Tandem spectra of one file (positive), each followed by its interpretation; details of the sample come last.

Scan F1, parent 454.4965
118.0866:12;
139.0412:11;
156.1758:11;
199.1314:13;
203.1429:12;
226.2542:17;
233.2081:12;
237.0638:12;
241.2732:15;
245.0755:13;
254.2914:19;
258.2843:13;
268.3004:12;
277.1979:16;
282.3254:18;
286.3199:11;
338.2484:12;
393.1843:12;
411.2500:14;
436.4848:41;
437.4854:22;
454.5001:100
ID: Tentative composition C30H64NO+. A better scan would help confirm this. Much of the strong signal is not assigned to this ion. Observed at 11.3 min.

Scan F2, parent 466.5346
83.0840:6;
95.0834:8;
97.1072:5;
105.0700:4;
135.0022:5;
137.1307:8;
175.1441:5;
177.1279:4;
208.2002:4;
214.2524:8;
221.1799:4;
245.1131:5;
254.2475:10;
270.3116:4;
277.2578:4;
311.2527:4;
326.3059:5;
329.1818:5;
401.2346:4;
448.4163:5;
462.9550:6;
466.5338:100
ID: Tentative composition C32H68N+. Observed at 11.1 min.

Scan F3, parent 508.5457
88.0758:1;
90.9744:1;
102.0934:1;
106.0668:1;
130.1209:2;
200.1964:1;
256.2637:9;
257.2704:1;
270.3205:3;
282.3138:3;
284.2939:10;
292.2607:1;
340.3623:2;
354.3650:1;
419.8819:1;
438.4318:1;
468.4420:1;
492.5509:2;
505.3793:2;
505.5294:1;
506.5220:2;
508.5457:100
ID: Peaks explained: 284.2939 C18H38NO+, 256.2637 C16H34NO+. C34H70NO+; most likely C34H69NO as [M+H]+. No structure assigned. Observed at 11.4 min.

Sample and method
Mass spectrometer: maXis
Study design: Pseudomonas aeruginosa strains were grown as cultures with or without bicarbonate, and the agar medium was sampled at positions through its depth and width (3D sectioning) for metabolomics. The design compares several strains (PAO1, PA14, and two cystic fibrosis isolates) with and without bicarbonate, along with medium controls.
Run type: medium control
Data set: Bicarbonate and Pseudomonas 3D
MassIVE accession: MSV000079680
